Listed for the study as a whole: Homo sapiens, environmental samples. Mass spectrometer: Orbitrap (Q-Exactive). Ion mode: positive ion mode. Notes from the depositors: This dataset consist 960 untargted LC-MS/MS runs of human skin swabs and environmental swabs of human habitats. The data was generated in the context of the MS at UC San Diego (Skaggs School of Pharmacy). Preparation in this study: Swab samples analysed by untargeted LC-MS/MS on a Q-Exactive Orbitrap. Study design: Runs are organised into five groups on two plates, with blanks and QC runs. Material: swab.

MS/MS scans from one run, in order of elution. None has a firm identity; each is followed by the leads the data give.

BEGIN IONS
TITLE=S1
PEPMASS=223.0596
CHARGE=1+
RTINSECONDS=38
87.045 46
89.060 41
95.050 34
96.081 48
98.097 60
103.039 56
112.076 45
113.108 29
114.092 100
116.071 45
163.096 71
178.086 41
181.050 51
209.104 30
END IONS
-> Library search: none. Formula: undetermined. Precursor loses C2H2O to 181.050. Fragments with one fitting formula: 116.071 C5H10NO2+, 103.039 C4H7O3+, 95.050 C6H7O+, 89.060 C4H9O2+, 87.045 C4H7O2+.

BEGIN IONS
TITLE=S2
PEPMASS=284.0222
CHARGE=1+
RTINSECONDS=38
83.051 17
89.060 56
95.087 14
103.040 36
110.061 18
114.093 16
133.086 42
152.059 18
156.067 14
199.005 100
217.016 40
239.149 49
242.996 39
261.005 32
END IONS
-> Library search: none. Formula: undetermined.

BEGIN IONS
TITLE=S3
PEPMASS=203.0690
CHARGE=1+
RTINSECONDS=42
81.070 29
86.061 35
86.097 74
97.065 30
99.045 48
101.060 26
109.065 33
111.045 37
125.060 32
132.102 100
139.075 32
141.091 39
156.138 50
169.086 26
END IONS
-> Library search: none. Formula: undetermined. Fragments with one fitting formula: 141.091 C8H13O2+, 125.060 C7H9O2+, 111.045 C6H7O2+, 109.065 C7H9O+, 101.060 C5H9O2+, 99.045 C5H7O2+, 97.065 C6H9O+, 86.097 C5H12N+, 86.061 C4H8NO+, 81.070 C6H9+.
